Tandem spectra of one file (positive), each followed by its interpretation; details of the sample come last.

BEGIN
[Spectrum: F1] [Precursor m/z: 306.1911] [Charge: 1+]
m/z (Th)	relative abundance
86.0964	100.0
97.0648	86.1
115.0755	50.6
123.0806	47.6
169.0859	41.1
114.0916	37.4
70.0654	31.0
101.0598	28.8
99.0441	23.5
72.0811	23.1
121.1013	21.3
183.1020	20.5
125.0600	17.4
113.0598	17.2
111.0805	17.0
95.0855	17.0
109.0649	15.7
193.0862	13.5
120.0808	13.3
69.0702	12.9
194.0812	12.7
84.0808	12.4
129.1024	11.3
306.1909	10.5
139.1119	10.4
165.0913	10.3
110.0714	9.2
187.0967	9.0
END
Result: Best ion formula, uncertain: C14H28NO6+. Another ion of the same compound would help confirm this. (p = 0.86). Eluted at 2.6 min.
Peaks: 69.0702: C5H9+; 70.0654: C4H8N+; 72.0811: C4H10N+; 84.0808: C5H10N+; 86.0964: C5H12N+; 95.0855: C7H11+; 97.0648: C6H9O+; 99.0441: C5H7O2+; 101.0598: C5H9O2+; 109.0649: C7H9O+; 111.0805: C7H11O+; 113.0598: C6H9O2+; 114.0916: C6H12NO+; 115.0755: C6H11O2+; 120.0808: C8H10N+; 121.1013: C9H13+; 123.0806: C8H11O+; 125.0600: C7H9O2+; 139.1119: C9H15O+; 165.0913: C10H13O2+; 187.0967: C9H15O4+; 193.0862: C11H13O3+; 306.1909: C14H28NO6+ precursor

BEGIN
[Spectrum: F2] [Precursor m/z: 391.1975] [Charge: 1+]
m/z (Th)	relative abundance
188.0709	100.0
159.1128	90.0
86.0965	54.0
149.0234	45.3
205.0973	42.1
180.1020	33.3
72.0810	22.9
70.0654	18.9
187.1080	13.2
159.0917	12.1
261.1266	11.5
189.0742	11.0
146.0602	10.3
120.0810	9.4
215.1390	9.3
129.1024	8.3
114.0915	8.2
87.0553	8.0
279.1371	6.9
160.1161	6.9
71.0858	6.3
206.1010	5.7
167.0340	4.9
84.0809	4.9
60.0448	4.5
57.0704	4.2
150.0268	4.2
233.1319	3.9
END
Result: [M+H]+ of C19H26N4O5; a weak lead is CC(C)C(NC(=O)C(N)CO)C(=O)NC(Cc1c[nH]c2ccccc12)C(=O)O or something close to it. (p = 0.52). Eluted at 2.6 min.
Candidates for C19H26N4O5 [M+H]+, with the chance of each: CC(C)C(N)C(=O)NC(CO)C(=O)NC(Cc1c[nH]c2ccccc12)C(=O)O, p=0.21; CC(C)C(NC(=O)C(N)CO)C(=O)NC(Cc1c[nH]c2ccccc12)C(=O)O, p=0.03; none of these, p=0.76
Peaks: 57.0704: C4H9+; 60.0448: C2H6NO+; 70.0654: C4H8N+; 71.0858: C5H11+; 72.0810: C4H10N+; 84.0809: C5H10N+; 86.0965: C5H12N+; 87.0553: C3H7N2O+; 114.0915: C6H12NO+; 120.0810: C8H10N+; 129.1024: C6H13N2O+; 146.0602: C9H8NO+; 149.0234: C8H5O3+; 159.0917: C10H11N2+; 159.1128: C7H15N2O2+; 167.0340: C8H7O4+; 180.1020: C10H14NO2+; 187.1080: C8H15N2O3+; 188.0709: C11H10NO2+; 205.0973: C11H13N2O2+; 215.1390: C10H19N2O3+; 261.1266: C17H15N3+•

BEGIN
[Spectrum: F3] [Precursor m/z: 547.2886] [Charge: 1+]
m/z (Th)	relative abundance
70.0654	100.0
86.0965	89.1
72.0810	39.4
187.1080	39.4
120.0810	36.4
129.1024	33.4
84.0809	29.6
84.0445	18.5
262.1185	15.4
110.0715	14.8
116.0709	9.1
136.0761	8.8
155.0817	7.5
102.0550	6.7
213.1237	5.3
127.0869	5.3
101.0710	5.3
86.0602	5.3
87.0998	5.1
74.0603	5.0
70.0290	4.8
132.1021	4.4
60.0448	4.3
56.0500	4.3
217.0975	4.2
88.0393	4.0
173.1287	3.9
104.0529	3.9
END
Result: Best ion formula, uncertain: C26H39N6O7+. (p = 0.59). Eluted at 2.6 min.
Candidates for C26H38N6O7 [M+H]+, with the chance of each: CC(NC(=O)C1CCCN1C(=O)C(NC(=O)C(CC(N)=O)NC(=O)C(N)Cc1ccccc1)C(C)C)C(=O)O (in silico), p=0.12; none of these, p=0.88
Peaks: 56.0500: C3H6N+; 60.0448: C2H6NO+; 70.0290: C3H4NO+; 70.0654: C4H8N+; 72.0810: C4H10N+; 74.0603: C3H8NO+; 84.0445: C4H6NO+; 84.0809: C5H10N+; 86.0602: C4H8NO+; 86.0965: C5H12N+; 88.0393: C3H6NO2+; 101.0710: C4H9N2O+; 102.0550: C4H8NO2+; 110.0715: C5H8N3+; 116.0709: C5H10NO2+; 120.0810: C8H10N+; 127.0869: C6H11N2O+; 129.1024: C6H13N2O+; 132.1021: C6H14NO2+; 136.0761: C8H10NO+; 155.0817: C7H11N2O2+; 187.1080: C8H15N2O3+; 213.1237: C10H17N2O3+; 217.0975: C12H13N2O2+; 262.1185: C13H16N3O3+

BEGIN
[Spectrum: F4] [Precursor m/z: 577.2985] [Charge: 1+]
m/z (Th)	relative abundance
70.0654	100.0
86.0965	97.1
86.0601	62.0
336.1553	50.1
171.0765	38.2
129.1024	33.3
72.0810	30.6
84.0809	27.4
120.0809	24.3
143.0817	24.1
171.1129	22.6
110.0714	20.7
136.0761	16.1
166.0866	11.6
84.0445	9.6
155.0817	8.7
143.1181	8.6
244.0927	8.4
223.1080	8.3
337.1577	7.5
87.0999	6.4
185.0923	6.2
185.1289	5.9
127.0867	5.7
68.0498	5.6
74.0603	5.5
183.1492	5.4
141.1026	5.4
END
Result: Best ion formula, uncertain: C27H41N6O8+. (p = 0.56). Eluted at 2.6 min.
Peaks: 68.0498: C4H6N+; 70.0654: C4H8N+; 72.0810: C4H10N+; 74.0603: C3H8NO+; 84.0445: C4H6NO+; 84.0809: C5H10N+; 86.0601: C4H8NO+; 86.0965: C5H12N+; 110.0714: C5H8N3+; 120.0809: C8H10N+; 127.0867: C6H11N2O+; 129.1024: C6H13N2O+; 136.0761: C8H10NO+; 141.1026: C7H13N2O+; 143.0817: C6H11N2O2+; 143.1181: C7H15N2O+; 155.0817: C7H11N2O2+; 166.0866: C9H12NO2+; 171.0765: C7H11N2O3+; 171.1129: C8H15N2O2+; 183.1492: C10H19N2O+; 185.0923: C8H13N2O3+; 185.1289: C9H17N2O2+; 223.1080: C11H15N2O3+; 244.0927: C9H14N3O5+; 336.1553: C16H22N3O5+

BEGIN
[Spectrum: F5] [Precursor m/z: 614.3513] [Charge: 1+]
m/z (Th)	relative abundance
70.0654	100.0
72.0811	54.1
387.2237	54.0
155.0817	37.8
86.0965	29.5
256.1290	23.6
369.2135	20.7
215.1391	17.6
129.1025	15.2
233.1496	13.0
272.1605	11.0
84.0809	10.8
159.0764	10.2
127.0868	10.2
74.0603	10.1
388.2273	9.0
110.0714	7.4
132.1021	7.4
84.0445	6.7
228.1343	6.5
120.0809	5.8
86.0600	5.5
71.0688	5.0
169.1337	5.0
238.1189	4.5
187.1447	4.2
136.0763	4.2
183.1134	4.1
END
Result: Ion C27H48N7O9+, likely [M+H]+ of C27H47N7O9; structure open. (p = 0.78). Eluted at 2.5 min.
Peaks: 70.0654: C4H8N+; 72.0811: C4H10N+; 74.0603: C3H8NO+; 84.0445: C4H6NO+; 84.0809: C5H10N+; 86.0600: C4H8NO+; 86.0965: C5H12N+; 110.0714: C5H8N3+; 120.0809: C8H10N+; 127.0868: C6H11N2O+; 129.1025: C6H13N2O+; 132.1021: C6H14NO2+; 136.0763: C8H10NO+; 155.0817: C7H11N2O2+; 159.0764: C6H11N2O3+; 169.1337: C9H17N2O+; 183.1134: C9H15N2O2+; 187.1447: C9H19N2O2+; 215.1391: C10H19N2O3+; 228.1343: C10H18N3O3+; 233.1496: C10H21N2O4+; 238.1189: C11H16N3O3+; 256.1290: C11H18N3O4+; 272.1605: C12H22N3O4+; 387.2237: C17H31N4O6+

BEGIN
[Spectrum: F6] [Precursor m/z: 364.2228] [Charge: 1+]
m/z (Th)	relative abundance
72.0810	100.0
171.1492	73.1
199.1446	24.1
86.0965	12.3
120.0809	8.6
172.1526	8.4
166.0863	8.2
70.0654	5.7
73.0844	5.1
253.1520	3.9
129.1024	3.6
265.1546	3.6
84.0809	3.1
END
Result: [M+H]+ of C19H29N3O4; probably Val-Val-Phe, CC(C)C(N)C(=O)NC(C(=O)NC(Cc1ccccc1)C(=O)O)C(C)C or a near isomer. Class: Polypeptides. (p = 0.75). Eluted at 2.6 min.
Candidates for C19H29N3O4 [M+H]+, with the chance of each: Val-Val-Phe, CC(C)C(N)C(=O)NC(C(=O)NC(Cc1ccccc1)C(=O)O)C(C)C, p=0.75; none of these, p=0.25
Peaks: 70.0654: C4H8N+; 72.0810: C4H10N+; 86.0965: C5H12N+; 120.0809: C8H10N+; 166.0863: C9H12NO2+; 171.1492: C9H19N2O+; 199.1446: C10H19N2O2+

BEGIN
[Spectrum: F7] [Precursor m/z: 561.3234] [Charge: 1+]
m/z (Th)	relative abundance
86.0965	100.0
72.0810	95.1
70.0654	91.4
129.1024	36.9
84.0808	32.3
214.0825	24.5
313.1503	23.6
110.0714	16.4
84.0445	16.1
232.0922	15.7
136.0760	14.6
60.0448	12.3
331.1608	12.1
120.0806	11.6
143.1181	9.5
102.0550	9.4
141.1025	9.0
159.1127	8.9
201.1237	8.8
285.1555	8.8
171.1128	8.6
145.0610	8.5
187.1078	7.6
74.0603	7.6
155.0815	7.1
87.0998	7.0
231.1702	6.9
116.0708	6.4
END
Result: Best ion formula, uncertain: C24H45N6O9+. Another ion of the same compound would help confirm this. (p = 0.54). Eluted at 2.6 min.
Peaks: 60.0448: C2H6NO+; 70.0654: C4H8N+; 72.0810: C4H10N+; 74.0603: C3H8NO+; 84.0445: C4H6NO+; 84.0808: C5H10N+; 86.0965: C5H12N+; 102.0550: C4H8NO2+; 110.0714: C5H8N3+; 116.0708: C5H10NO2+; 120.0806: C8H10N+; 129.1024: C6H13N2O+; 136.0760: C8H10NO+; 141.1025: C7H13N2O+; 143.1181: C7H15N2O+; 145.0610: C5H9N2O3+; 155.0815: C7H11N2O2+; 159.1127: C7H15N2O2+; 171.1128: C8H15N2O2+; 187.1078: C8H15N2O3+; 201.1237: C9H17N2O3+; 214.0825: C8H12N3O4+; 231.1702: C11H23N2O3+; 232.0922: C8H14N3O5+; 331.1608: C13H23N4O6+

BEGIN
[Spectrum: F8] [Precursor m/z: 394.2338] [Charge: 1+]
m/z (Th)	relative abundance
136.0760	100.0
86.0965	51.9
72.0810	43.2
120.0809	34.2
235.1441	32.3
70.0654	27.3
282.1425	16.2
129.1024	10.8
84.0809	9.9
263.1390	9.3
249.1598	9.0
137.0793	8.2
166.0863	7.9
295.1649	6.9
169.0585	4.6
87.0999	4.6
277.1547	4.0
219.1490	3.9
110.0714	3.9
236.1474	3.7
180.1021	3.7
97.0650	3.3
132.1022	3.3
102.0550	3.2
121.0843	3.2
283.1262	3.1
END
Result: Ion C20H32N3O5+, likely [M+H]+ of C20H31N3O5; structure open. (p = 0.98). Eluted at 2.6 min.
Candidates for C20H31N3O5 [M+H]+, with the chance of each: Tyr-Val-Leu, CC(C)CC(NC(=O)C(NC(=O)C(N)Cc1ccc(O)cc1)C(C)C)C(=O)O, p=0.07; Val-Tyr-Ile, CCC(C)C(NC(=O)C(Cc1ccc(O)cc1)NC(=O)C(N)C(C)C)C(=O)O, p=0.03; none of these, p=0.90
Peaks: 70.0654: C4H8N+; 72.0810: C4H10N+; 84.0809: C5H10N+; 86.0965: C5H12N+; 120.0809: C8H10N+; 129.1024: C6H13N2O+; 136.0760: C8H10NO+; 166.0863: C9H12NO2+; 235.1441: C13H19N2O2+; 249.1598: C14H21N2O2+; 263.1390: C14H19N2O3+; 277.1547: C15H21N2O3+; 295.1649: C15H23N2O4+ (C5H9NO lost)

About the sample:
Sample origin: Bifidobacterium breve
MS platform: Q Exactive
Preparation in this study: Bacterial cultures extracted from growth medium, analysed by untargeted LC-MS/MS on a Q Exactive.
Sample metadata: strain: G001025175 | Bifidobacterium breve EX336960VC19; treatment: bile acids added; material: bacterial culture; time: 72 h
Data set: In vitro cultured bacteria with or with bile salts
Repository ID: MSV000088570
